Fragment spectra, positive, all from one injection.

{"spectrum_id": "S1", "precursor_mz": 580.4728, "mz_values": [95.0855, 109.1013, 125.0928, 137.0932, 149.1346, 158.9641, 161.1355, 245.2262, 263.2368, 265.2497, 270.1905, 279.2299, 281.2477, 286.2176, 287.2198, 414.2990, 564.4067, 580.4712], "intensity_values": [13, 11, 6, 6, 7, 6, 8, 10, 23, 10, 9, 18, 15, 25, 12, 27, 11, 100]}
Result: Low-mass fragments fit 109.1013 C8H13+. No confident formula. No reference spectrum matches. tR 10.4 min.

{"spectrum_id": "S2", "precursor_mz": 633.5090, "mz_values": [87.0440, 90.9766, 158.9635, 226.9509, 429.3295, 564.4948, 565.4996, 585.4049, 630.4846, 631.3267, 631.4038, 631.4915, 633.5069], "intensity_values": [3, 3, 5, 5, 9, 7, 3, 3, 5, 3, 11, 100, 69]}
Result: Ion formula probably C37H70NaO6+. tR 10.3 min.

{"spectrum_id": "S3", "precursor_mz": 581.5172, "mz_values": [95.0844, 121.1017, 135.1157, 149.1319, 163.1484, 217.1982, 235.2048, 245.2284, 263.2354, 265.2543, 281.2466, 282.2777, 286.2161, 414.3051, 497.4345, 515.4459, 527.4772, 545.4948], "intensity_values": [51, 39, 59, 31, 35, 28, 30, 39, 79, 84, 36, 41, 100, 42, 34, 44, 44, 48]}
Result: Losses from the precursor: 2 H2O to 545.4948. Low-mass fragments fit 163.1484 C12H19+, 121.1017 C9H13+. Candidate ion formulas, none certain: C36H69O5+, score 0.27. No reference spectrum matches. tR 10.3 min.

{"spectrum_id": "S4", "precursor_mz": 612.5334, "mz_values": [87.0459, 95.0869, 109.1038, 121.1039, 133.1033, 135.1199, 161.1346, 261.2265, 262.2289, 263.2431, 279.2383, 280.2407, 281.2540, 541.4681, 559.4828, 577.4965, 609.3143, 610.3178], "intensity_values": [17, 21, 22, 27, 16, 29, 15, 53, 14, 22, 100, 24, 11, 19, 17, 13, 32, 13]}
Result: Losses from the precursor: H2O + NH3 to 577.4965. Low-mass fragments fit 95.0869 C7H11+. No confident formula. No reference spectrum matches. tR 9.1 min.

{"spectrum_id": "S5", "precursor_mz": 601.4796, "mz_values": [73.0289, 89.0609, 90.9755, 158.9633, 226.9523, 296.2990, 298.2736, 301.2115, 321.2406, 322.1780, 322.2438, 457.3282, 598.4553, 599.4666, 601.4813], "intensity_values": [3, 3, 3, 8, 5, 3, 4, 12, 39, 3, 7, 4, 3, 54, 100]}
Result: Low-mass fragments fit 89.0609 C4H9O2+, 73.0289 C3H5O2+. Candidate ion formulas, none certain: C33H65N2O7+, score 0.11. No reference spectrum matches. tR 10.3 min.

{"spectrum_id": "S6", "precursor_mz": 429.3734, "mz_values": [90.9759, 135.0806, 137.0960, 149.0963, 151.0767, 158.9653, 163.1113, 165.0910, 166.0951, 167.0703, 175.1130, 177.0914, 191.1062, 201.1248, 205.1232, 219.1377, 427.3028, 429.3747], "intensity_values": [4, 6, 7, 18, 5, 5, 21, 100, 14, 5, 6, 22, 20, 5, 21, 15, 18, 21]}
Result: C29H49O2+; most likely C29H48O2 as [M+H]+. No structure assigned. Likely class: Prenol lipids. tR 10.4 min.
Fragment ions: m/z 429.3747 C29H49O2+ precursor | m/z 219.1377 C14H19O2+ | m/z 205.1232 C13H17O2+ | m/z 191.1062 C12H15O2+ | m/z 177.0914 C11H13O2+ | m/z 175.1130 C12H15O+ | m/z 165.0910 C10H13O2+ | m/z 163.1113 C11H15O+ | m/z 151.0767 C9H11O2+ | m/z 149.0963 C10H13O+ | m/z 137.0960 C9H13O+ | m/z 135.0806 C9H11O+
Structure candidates for C29H48O2 [M+H]+, most likely first: C=C(C)CCCC(C)CCCC(C)CCCC1(C)CCc2c(C)c(O)c(C)c(C)c2O1 0.30 | C=C(C)C(CCC(C)CCCC(C)C)CCC1(C)CCc2c(C)c(O)c(C)c(C)c2O1 0.03 | other 0.67

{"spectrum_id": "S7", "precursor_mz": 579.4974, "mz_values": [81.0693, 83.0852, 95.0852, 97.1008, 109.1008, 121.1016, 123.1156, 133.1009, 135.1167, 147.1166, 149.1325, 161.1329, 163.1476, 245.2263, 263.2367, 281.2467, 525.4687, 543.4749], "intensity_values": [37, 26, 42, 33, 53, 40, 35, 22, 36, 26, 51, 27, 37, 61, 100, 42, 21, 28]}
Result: Ion formula probably C36H67O5+. tR 10.0 min.
Fragment ions: m/z 543.4749 C36H63O3+ (loss of 2 H2O) | m/z 525.4687 C36H61O2+ (loss of 3 H2O) | m/z 281.2467 C18H33O2+ | m/z 263.2367 C18H31O+ | m/z 245.2263 C18H29+ | m/z 163.1476 C12H19+ | m/z 161.1329 C12H17+ | m/z 149.1325 C11H17+ | m/z 147.1166 C11H15+ | m/z 135.1167 C10H15+ | m/z 133.1009 C10H13+ | m/z 123.1156 C9H15+ | m/z 121.1016 C9H13+ | m/z 109.1008 C8H13+ | m/z 97.1008 C7H13+ | m/z 95.0852 C7H11+ | m/z 83.0852 C6H11+ | m/z 81.0693 C6H9+
Structure candidates for C36H66O5 [M+H]+, most likely first: CCCCCCC(O)CC=CCCCCCCCC(=O)OC(CC=CCCCCCCCC(=O)O)CCCCCC 0.16 | CCCCCCC(O)CC=CCCCCCCCC(=O)OC(=O)CCCCCCCC=CCC(O)CCCCCC 0.07 | CCCCCCC(CC=CCCCCCCCC(=O)O)OC(CC=CCCCCCCCC(=O)O)CCCCCC 0.05 | 10-[(Z)-10-hydroxyoctadec-12-enoyl]oxyoctadec-12-enoic acid, CCCCCC=CCC(O)CCCCCCCCC(=O)OC(CC=CCCCCC)CCCCCCCCC(=O)O 0.03 | other 0.69

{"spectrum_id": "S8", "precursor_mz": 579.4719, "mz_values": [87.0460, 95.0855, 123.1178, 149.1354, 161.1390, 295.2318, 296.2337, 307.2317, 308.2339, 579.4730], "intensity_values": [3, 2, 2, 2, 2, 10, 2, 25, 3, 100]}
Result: Low-mass fragments fit 161.1390 C6H17N4O+, 123.1178 C9H15+. Candidate ion formulas, none certain: C34H63N2O5+, score 0.12. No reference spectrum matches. tR 9.1 min.

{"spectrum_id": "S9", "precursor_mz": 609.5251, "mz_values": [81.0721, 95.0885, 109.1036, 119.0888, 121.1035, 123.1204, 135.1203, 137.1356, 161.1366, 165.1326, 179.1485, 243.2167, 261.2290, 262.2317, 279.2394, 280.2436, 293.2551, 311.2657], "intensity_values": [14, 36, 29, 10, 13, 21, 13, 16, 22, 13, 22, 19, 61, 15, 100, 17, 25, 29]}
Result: No confident formula. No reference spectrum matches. tR 9.5 min.

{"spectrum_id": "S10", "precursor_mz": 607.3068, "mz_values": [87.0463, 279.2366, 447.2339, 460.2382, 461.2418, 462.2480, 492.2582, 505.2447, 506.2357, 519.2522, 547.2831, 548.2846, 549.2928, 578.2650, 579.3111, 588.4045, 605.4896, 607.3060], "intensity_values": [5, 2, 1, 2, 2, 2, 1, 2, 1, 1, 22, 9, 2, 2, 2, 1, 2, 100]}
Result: Losses from the precursor: CO to 579.3111, C2H4O2 to 547.2831. No confident formula. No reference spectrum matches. tR 9.1 min.

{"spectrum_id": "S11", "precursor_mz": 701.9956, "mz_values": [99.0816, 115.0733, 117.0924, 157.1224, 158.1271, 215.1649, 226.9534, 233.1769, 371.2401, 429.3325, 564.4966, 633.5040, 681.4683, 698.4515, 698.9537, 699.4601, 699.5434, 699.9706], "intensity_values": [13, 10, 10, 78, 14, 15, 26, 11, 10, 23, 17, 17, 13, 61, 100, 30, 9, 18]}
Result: Low-mass fragments fit 117.0924 C6H13O2+, 99.0816 C6H11O+. No confident formula. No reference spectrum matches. tR 10.2 min.

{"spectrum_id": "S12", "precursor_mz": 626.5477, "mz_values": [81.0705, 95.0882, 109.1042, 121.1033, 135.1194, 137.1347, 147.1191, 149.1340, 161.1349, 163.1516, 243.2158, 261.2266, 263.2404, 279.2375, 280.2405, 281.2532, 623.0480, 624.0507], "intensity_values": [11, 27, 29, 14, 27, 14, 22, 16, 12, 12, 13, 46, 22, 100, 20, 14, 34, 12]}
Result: Low-mass fragments fit 81.0705 C6H9+. No confident formula. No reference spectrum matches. tR 9.9 min.

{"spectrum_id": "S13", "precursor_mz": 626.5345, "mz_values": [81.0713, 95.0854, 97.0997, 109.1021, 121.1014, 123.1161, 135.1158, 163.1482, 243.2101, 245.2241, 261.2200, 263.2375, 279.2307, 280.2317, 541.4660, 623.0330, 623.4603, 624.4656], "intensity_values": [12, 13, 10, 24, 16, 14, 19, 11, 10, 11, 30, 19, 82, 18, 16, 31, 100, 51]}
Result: Ion formula probably C37H72NO6+. The call may need more than this one scan. tR 9.9 min.
Fragment ions: m/z 541.4660 C36H61O3+ (loss of CH11NO3) | m/z 279.2307 C18H31O2+ | m/z 263.2375 C18H31O+ | m/z 261.2200 C18H29O+ | m/z 245.2241 C18H29+ | m/z 243.2101 C18H27+ | m/z 163.1482 C12H19+ | m/z 135.1158 C10H15+ | m/z 123.1161 C9H15+ | m/z 121.1014 C9H13+ | m/z 109.1021 C8H13+ | m/z 97.0997 C7H13+ | m/z 95.0854 C7H11+ | m/z 81.0713 C6H9+

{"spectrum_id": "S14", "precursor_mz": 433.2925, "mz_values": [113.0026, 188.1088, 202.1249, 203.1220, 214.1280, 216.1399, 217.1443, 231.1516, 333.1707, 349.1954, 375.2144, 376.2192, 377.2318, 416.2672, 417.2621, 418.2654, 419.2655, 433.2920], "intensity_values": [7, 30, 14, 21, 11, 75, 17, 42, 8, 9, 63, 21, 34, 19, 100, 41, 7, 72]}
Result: Losses from the precursor: NH3 to 416.2672, C4H8 to 377.2318. No confident formula. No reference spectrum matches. tR 8.9 min.

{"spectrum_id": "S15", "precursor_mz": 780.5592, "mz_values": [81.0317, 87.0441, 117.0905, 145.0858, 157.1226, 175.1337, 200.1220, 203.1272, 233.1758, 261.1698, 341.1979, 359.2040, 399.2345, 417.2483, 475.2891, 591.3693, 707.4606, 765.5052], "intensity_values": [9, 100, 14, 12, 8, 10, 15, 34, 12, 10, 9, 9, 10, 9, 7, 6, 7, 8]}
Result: Low-mass fragments fit 87.0441 C4H7O2+. No confident formula. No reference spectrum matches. tR 10.2 min.

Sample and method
Sample origin: Mus musculus
Instrument: maXis
Preparation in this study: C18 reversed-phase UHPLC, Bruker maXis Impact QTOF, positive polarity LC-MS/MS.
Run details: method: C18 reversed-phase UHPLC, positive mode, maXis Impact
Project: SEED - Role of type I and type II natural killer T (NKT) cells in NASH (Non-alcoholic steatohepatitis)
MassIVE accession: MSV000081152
